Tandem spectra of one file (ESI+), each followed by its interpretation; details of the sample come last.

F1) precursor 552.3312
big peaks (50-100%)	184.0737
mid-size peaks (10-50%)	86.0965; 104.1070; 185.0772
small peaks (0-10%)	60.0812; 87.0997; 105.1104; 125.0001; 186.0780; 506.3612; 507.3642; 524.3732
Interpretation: Tentatively the lipid LPC 18:2;O2 (C26H50NO9P, [M+H]+). tR 255 s.

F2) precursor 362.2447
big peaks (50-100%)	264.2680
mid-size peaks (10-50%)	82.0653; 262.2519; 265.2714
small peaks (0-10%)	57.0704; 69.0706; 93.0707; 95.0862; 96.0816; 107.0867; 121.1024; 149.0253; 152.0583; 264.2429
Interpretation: Losses from the precursor: H3PO4 to 264.2680. Probably SPBP 18:1;O2, C18H38NO5P, as [M+H-H2O]+. tR 190 s.

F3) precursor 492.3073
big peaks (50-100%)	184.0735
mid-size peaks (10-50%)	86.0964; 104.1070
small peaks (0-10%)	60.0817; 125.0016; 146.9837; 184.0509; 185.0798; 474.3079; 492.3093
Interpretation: Tentatively the lipid LPC 16:2 (C24H46NO7P, [M+H]+). tR 185 s.

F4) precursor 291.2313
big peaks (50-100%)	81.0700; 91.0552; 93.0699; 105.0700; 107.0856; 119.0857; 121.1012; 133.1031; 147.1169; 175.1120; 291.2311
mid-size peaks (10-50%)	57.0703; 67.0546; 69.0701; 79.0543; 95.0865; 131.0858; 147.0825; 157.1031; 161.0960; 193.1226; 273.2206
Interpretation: Losses from the precursor: H2O to 273.2206. The ion is C19H31O2+. tR 240 s.

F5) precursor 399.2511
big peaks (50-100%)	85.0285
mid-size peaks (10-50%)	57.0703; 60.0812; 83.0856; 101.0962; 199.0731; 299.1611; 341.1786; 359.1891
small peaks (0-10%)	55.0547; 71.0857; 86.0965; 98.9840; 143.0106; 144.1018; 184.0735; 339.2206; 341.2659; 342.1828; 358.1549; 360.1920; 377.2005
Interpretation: [M+H]+ of C18H39O7P, probably Tri(butoxyethyl)phosphate, CCCCOCCOP(=O)(OCCOCCCC)OCCOCCCC. This scan alone may not settle the call. tR 239 s.
Structure candidates for C18H39O7P [M+H]+, most likely first: Tri(butoxyethyl)phosphate, CCCCOCCOP(=O)(OCCOCCCC)OCCOCCCC 88%; other 12%

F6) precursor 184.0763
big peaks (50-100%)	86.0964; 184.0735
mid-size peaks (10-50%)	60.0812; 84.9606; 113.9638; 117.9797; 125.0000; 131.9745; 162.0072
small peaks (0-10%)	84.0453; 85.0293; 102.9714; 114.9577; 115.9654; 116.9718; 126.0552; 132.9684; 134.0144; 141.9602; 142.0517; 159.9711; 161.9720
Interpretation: The ion is C5H15NO4P+. tR 213 s.

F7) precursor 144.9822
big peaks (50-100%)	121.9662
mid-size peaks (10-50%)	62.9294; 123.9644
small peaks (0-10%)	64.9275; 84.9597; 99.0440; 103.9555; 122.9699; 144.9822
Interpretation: Reads as inorganic or metal-containing ion. tR 180 s.

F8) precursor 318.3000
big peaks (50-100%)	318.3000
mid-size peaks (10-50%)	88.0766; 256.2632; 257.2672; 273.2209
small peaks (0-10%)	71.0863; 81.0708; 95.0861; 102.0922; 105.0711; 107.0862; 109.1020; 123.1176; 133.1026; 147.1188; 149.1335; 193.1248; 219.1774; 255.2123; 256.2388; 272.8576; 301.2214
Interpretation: Tentative composition C18H40NO3+. tR 169 s.

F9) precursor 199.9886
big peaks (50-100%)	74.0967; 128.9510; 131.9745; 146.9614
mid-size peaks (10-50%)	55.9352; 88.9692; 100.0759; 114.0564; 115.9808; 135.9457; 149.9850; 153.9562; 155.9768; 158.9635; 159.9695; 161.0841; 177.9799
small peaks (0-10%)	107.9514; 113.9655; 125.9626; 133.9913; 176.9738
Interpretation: Reads as inorganic or metal-containing ion. tR 247 s.

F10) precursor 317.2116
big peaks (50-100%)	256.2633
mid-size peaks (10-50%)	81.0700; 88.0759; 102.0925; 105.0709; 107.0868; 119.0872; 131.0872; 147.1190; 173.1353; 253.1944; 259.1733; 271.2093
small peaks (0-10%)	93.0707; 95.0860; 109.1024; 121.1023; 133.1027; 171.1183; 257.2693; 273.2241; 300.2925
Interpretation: Losses from the precursor: CH2O2 + H2O to 253.1944. Peaks explained: 253.1944 C19H25+, 107.0868 C8H11+, 81.0700 C6H9+. The ion is C20H29O3+. Much of the strong signal is not assigned to this ion. tR 168 s.

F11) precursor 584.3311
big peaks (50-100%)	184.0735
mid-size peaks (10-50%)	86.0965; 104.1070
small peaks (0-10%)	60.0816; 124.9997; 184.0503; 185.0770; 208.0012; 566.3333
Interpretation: Tentatively the lipid LPC 22:6;O (C30H50NO8P, [M+H]+). tR 170 s.

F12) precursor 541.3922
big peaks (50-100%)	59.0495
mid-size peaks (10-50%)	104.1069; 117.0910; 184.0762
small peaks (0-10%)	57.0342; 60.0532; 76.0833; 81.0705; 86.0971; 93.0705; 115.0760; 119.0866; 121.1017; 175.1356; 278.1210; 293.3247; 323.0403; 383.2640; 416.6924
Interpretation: Fragment formulas: 117.0910 C6H13O2+, 59.0495 C3H7O+. [M+H]+ of C27H56O10; best candidate, uncertain: PPG (9), CC(O)COC(C)COC(C)COC(C)COC(C)COC(C)COC(C)COC(C)COC(C)CO. tR 170 s.
Structure candidates for C27H56O10 [M+H]+, most likely first: PPG (9), CC(O)COC(C)COC(C)COC(C)COC(C)COC(C)COC(C)COC(C)COC(C)CO 56%; other 44%

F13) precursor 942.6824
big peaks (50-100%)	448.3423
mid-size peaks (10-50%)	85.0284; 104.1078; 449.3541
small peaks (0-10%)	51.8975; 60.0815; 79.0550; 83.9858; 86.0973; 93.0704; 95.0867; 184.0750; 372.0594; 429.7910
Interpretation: Small ions: 104.1078 C5H14NO+, 85.0284 C4H5O2+, 60.0815 C3H10N+. Commonly read as 104.1078 (choline), 85.0284 (the acylcarnitine marker), though other structures fit. tR 220 s.

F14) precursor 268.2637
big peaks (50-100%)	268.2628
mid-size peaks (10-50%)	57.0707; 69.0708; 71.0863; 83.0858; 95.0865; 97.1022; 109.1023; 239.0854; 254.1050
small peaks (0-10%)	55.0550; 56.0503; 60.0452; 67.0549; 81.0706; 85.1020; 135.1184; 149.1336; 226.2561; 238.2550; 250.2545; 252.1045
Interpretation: Losses from the precursor: H2O to 250.2545. Peaks explained: 97.1022 C7H13+, 95.0865 C7H11+, 83.0858 C6H11+, 71.0863 C5H11+, 69.0708 C5H9+, 57.0707 C4H9+. The ion is C17H34NO+. tR 185 s.

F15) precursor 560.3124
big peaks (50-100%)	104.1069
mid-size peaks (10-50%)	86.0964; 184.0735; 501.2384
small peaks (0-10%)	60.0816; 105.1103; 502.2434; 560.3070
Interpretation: Losses from the precursor: C3H9N to 501.2384. Probably LPC 18:1, C26H52NO7P, as [M+K]+. tR 234 s.

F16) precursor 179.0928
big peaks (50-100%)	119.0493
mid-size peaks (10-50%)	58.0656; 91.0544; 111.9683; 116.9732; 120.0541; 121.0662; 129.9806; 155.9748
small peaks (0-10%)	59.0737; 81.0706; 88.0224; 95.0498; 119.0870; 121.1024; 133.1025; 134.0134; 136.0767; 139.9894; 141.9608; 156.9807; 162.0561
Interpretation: The ion is C8H11N4O+. This scan alone may not settle the call. tR 176 s.

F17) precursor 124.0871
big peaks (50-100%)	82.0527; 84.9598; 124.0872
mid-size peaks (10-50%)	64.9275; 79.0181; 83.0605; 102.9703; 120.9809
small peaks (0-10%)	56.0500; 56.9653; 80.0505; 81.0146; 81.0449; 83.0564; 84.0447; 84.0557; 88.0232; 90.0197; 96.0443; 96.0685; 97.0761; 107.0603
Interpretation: Fragments: 97.0761 C5H9N2+, 84.0557 C3H6N3+, 83.0605 C4H7N2+, 81.0449 C4H5N2+, 80.0505 C5H6N+, 56.0500 C3H6N+. Tentative composition C6H10N3+. tR 245 s.

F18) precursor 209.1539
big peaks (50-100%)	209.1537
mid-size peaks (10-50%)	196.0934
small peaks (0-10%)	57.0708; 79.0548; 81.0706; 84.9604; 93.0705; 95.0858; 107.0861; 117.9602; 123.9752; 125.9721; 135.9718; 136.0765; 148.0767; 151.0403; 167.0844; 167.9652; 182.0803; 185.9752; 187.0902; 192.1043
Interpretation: Tentative composition C13H21O2+. This scan alone may not settle the call. tR 181 s.

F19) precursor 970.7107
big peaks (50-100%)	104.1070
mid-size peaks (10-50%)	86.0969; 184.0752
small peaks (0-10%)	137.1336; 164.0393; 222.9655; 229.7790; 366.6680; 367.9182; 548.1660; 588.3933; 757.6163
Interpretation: Small ions: 137.1336 C10H17+, 104.1070 C5H14NO+, 86.0969 C5H12N+. Commonly read as 104.1070 (choline), though other structures fit. tR 257 s.

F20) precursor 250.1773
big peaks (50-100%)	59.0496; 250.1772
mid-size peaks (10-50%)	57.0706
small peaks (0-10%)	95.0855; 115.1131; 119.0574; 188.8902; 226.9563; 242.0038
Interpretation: [M+Na]+ of C13H25NO2; best candidate, uncertain: 1-(heptan-2-ylamino)cyclopentane-1-carboxylic acid, CCCCCC(C)NC1(C(=O)O)CCCC1. Another ion of the same compound would help confirm this. tR 167 s.

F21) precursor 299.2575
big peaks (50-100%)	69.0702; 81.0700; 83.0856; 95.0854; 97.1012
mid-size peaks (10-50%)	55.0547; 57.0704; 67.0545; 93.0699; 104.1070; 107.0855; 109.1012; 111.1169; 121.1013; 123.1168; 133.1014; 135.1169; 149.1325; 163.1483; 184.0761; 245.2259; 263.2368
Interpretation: Losses from the precursor: 2 H2O to 263.2368, 3 H2O to 245.2259. Small ions: 111.1169 C8H15+, 109.1012 C8H13+, 97.1012 C7H13+, 95.0854 C7H11+, 83.0856 C6H11+, 81.0700 C6H9+, 69.0702 C5H9+, 55.0547 C4H7+. tR 235 s.

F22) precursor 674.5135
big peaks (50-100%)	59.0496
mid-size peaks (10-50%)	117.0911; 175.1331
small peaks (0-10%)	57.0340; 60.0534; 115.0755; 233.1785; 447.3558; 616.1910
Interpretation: Small ions: 59.0496 C3H7O+, 57.0340 C3H5O+. Ranked ion formulas (unconfirmed): C37H73NO7P+ 0.48. tR 187 s.

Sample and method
Organism or sample type: Mus musculus
Mass spectrometer: Q-Exactive
Preparation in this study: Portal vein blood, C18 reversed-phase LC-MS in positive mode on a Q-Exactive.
Time: 6 weeks
Treatment: intermittent hypoxia (IHH)
Material: portal vein blood
Method: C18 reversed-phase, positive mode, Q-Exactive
Medium: high-fat diet
Genotype: LDLR knockout
Latitude and longitude as deposited: 32.84 N, 117.26 W
Project: Mouse Blood Metabolites
Tags: Mouse, Blood
